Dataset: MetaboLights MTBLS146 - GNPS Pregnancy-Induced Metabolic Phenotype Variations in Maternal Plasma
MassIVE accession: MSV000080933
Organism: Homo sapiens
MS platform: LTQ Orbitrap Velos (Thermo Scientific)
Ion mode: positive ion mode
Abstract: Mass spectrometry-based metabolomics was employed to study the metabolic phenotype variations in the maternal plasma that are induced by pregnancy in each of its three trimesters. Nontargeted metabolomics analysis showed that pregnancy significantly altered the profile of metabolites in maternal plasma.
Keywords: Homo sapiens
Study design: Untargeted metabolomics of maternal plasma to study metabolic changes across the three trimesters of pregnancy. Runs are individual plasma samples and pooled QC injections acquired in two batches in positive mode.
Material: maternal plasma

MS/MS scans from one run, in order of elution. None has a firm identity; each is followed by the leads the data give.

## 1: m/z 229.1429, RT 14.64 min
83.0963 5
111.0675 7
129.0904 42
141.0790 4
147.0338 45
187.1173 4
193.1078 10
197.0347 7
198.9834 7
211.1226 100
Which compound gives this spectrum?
Best ion formula, uncertain: C12H21O4+. This scan alone may not settle the call. Much of the strong signal is not assigned to this ion.

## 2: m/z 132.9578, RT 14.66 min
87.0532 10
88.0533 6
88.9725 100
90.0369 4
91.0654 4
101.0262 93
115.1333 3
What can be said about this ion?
Likely inorganic or metal-containing ion. This scan alone may not settle the call. Estimated probability 0.62.

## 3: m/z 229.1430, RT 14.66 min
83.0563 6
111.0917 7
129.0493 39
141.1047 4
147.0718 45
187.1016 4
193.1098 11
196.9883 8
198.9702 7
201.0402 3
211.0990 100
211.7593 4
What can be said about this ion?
Best ion formula, uncertain: C12H21O4+. This scan alone may not settle the call. Much of the strong signal is not assigned to this ion.

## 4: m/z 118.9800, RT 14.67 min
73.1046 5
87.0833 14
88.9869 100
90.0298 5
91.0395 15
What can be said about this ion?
Likely inorganic or metal-containing ion. This scan alone may not settle the call. Estimated probability 0.78.

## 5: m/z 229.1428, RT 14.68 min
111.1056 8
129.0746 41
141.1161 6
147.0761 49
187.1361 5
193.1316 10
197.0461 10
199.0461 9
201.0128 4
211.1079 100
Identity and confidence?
Best ion formula, uncertain: C12H21O4+. This scan alone may not settle the call. Much of the strong signal is not assigned to this ion.

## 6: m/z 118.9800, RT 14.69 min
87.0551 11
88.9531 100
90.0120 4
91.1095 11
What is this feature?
Likely inorganic or metal-containing ion. This scan alone may not settle the call. Estimated probability 0.78.

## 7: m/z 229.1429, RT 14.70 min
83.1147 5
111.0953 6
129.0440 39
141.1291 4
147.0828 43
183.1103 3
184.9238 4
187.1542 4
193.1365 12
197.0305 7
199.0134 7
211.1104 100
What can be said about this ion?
Best ion formula, uncertain: C12H21O4+. This scan alone may not settle the call. Much of the strong signal is not assigned to this ion.

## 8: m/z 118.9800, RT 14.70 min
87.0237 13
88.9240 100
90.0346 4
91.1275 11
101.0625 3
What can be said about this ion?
Likely inorganic or metal-containing ion. This scan alone may not settle the call. Estimated probability 0.78.
